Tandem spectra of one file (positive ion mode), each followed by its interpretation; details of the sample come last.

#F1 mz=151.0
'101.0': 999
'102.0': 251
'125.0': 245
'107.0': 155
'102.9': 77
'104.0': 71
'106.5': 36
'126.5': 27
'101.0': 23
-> Reads as inorganic or metal-containing ion. This scan alone may not settle the call. Confidence 0.78. Eluted at 26.8 min.

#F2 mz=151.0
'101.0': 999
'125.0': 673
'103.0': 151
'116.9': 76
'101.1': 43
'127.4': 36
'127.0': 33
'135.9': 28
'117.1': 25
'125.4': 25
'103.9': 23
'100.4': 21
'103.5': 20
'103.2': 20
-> Reads as inorganic or metal-containing ion. This scan alone may not settle the call. Confidence 0.78. Eluted at 26.6 min.

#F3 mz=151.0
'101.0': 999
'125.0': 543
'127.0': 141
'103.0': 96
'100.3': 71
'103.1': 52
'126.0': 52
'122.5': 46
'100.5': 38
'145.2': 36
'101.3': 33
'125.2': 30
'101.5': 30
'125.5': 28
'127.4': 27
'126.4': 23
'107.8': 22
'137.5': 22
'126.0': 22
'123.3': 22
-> Reads as inorganic or metal-containing ion. This scan alone may not settle the call. Confidence 0.78. Eluted at 27.0 min.

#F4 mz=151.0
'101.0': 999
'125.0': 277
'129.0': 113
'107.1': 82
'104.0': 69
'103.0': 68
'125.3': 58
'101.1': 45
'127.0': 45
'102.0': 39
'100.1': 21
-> Reads as inorganic or metal-containing ion. This scan alone may not settle the call. Confidence 0.72. Eluted at 29.7 min.

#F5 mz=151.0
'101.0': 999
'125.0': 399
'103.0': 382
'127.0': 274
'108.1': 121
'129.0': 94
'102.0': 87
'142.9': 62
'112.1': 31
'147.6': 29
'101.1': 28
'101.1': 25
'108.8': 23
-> Reads as inorganic or metal-containing ion. This scan alone may not settle the call. Confidence 0.77. Eluted at 28.5 min.

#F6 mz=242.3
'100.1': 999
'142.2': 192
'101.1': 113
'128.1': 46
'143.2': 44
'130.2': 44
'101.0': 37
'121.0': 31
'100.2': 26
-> [M]+ of C16H36N; best candidate, uncertain: Tetrabutylammonium, CCCC[N+](CCCC)(CCCC)CCCC. This scan alone may not settle the call. Confidence 0.66. Eluted at 26.4 min.
Candidates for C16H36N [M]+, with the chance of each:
66% Tetrabutylammonium, CCCC[N+](CCCC)(CCCC)CCCC
34% none of these

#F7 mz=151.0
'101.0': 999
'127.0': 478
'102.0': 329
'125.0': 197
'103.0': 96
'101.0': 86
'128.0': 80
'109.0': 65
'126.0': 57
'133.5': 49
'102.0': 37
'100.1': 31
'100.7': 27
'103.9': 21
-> Reads as inorganic or metal-containing ion. This scan alone may not settle the call. Confidence 0.78. Eluted at 28.0 min.

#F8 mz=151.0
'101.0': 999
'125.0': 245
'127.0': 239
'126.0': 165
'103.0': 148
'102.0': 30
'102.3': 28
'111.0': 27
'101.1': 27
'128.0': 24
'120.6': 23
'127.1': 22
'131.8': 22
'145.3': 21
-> Reads as inorganic or metal-containing ion. This scan alone may not settle the call. Confidence 0.78. Eluted at 27.4 min.

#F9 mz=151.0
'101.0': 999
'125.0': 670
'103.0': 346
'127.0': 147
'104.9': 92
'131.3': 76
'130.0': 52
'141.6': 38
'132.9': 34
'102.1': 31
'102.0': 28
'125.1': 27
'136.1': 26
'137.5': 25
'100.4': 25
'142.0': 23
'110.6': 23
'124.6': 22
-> Reads as inorganic or metal-containing ion. This scan alone may not settle the call. Confidence 0.78. Eluted at 29.1 min.

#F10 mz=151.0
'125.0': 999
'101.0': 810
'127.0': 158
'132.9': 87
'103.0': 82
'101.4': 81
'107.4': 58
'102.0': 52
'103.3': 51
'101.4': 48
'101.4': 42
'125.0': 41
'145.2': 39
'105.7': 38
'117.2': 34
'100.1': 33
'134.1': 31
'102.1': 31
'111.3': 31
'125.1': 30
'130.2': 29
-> Reads as inorganic or metal-containing ion. This scan alone may not settle the call. Confidence 0.77. Eluted at 25.5 min.

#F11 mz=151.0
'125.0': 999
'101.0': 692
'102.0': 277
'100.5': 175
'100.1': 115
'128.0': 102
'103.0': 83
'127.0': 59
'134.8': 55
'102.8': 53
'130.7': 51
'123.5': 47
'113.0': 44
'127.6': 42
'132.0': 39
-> Reads as inorganic or metal-containing ion. This scan alone may not settle the call. Confidence 0.77. Eluted at 27.2 min.

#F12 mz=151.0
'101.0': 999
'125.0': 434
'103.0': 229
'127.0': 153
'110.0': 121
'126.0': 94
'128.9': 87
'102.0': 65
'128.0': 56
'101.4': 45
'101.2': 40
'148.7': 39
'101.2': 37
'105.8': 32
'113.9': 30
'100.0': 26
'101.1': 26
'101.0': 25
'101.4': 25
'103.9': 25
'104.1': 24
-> Reads as inorganic or metal-containing ion. This scan alone may not settle the call. Confidence 0.78. Eluted at 28.9 min.

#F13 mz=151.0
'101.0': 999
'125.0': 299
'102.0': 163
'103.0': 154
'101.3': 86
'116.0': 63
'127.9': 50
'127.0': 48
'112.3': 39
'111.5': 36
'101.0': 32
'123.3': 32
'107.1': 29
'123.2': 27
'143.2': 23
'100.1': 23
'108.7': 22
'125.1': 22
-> Reads as inorganic or metal-containing ion. This scan alone may not settle the call. Confidence 0.78. Eluted at 24.7 min.

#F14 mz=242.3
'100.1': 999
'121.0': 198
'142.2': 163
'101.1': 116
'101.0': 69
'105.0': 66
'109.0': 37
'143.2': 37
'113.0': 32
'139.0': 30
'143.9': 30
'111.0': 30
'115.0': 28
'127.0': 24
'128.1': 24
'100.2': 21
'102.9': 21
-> [M]+ of C16H36N; best candidate, uncertain: Tetrabutylammonium, CCCC[N+](CCCC)(CCCC)CCCC. This scan alone may not settle the call. Confidence 0.66. Eluted at 26.9 min.
Candidates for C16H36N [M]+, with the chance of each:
66% Tetrabutylammonium, CCCC[N+](CCCC)(CCCC)CCCC
34% none of these

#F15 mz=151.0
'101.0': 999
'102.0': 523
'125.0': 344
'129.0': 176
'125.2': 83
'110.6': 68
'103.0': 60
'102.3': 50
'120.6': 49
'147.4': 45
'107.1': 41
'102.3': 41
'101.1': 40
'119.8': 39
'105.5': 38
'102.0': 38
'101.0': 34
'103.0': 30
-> Reads as inorganic or metal-containing ion. This scan alone may not settle the call. Confidence 0.78. Eluted at 28.2 min.

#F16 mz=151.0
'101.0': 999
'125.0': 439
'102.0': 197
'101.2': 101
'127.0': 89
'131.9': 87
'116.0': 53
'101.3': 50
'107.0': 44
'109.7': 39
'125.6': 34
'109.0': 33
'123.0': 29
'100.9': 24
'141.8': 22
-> Reads as inorganic or metal-containing ion. This scan alone may not settle the call. Confidence 0.78. Eluted at 30.3 min.

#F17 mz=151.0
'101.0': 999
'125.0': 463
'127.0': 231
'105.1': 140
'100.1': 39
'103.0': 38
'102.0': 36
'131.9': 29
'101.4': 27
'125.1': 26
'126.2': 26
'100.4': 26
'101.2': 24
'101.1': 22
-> Reads as inorganic or metal-containing ion. This scan alone may not settle the call. Confidence 0.75. Eluted at 27.3 min.

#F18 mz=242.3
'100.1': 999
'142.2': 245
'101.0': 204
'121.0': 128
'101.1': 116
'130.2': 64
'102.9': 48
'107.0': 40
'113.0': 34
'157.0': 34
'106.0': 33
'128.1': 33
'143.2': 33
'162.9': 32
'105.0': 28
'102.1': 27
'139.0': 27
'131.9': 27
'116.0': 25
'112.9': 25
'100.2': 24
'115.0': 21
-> [M]+ of C16H36N; best candidate, uncertain: Tetrabutylammonium, CCCC[N+](CCCC)(CCCC)CCCC. This scan alone may not settle the call. Confidence 0.56. Eluted at 27.0 min.
Candidates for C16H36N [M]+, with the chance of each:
56% Tetrabutylammonium, CCCC[N+](CCCC)(CCCC)CCCC
44% none of these

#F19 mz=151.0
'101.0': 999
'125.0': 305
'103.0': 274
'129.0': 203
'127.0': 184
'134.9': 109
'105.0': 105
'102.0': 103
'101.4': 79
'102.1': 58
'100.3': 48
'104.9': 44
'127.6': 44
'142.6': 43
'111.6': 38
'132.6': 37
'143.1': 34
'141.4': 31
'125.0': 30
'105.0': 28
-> Reads as inorganic or metal-containing ion. This scan alone may not settle the call. Confidence 0.78. Eluted at 25.7 min.

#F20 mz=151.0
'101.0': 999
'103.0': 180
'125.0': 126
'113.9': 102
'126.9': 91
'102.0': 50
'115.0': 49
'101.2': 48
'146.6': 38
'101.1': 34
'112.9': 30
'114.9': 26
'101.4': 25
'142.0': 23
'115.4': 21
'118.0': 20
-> Reads as inorganic or metal-containing ion. This scan alone may not settle the call. Confidence 0.78. Eluted at 28.7 min.

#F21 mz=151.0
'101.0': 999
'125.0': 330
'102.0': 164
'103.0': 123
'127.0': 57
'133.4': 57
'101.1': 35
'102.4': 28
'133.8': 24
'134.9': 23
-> Reads as inorganic or metal-containing ion. This scan alone may not settle the call. Confidence 0.74. Eluted at 29.5 min.

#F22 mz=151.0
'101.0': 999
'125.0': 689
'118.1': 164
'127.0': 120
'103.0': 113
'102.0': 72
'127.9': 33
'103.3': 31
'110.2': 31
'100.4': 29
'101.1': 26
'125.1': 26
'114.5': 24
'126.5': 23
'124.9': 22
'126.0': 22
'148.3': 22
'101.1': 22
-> Reads as inorganic or metal-containing ion. This scan alone may not settle the call. Confidence 0.77. Eluted at 30.1 min.

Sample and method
Instrument: 6530 QTOF/MS
Sample metadata: run type: blank
Project: sildenafil citrate in vitro metabolism data at human, rat, mouse, monkey, dog microsome
Keywords: sildenafil, liver microsome, metabolite, metabolism
MassIVE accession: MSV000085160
